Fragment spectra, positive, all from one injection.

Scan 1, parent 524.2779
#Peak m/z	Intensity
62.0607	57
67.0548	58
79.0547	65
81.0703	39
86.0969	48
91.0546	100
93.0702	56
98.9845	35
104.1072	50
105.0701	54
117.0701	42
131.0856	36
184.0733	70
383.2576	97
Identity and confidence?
Fragments with one fitting formula: 131.0856 C10H11+, 117.0701 C9H9+, 105.0701 C8H9+, 104.1072 C5H14NO+, 93.0702 C7H9+, 91.0546 C7H7+, 86.0969 C5H12N+, 81.0703 C6H9+, 79.0547 C6H7+, 67.0548 C5H7+, 62.0607 C2H8NO+. Commonly read as 104.1072 (choline), 91.0546 (benzyl or tropylium), though other structures fit. Candidate ion formulas, none certain: C27H43NO7P+, score 0.32. It comes off at 158 s.

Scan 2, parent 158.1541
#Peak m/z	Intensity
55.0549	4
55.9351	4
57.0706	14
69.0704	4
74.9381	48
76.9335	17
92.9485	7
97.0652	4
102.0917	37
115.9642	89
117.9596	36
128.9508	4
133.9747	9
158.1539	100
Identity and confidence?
Ion formula C9H20NO+; adduct and structure open. This scan alone may not settle the call. Much of the strong signal is not assigned to this ion. It comes off at 159 s.

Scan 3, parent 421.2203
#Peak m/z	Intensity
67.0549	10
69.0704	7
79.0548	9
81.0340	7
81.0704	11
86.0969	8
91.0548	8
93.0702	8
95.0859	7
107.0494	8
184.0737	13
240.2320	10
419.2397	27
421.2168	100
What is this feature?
Fragments with one fitting formula: 107.0494 C7H7O+, 95.0859 C7H11+, 93.0702 C7H9+, 91.0548 C7H7+, 86.0969 C5H12N+, 81.0704 C6H9+, 81.0340 C5H5O+, 79.0548 C6H7+, 69.0704 C5H9+, 67.0549 C5H7+. Commonly read as 91.0548 (benzyl or tropylium), though other structures fit. It comes off at 158 s.

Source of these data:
Mass spectrometer: Q Exactive
Preparation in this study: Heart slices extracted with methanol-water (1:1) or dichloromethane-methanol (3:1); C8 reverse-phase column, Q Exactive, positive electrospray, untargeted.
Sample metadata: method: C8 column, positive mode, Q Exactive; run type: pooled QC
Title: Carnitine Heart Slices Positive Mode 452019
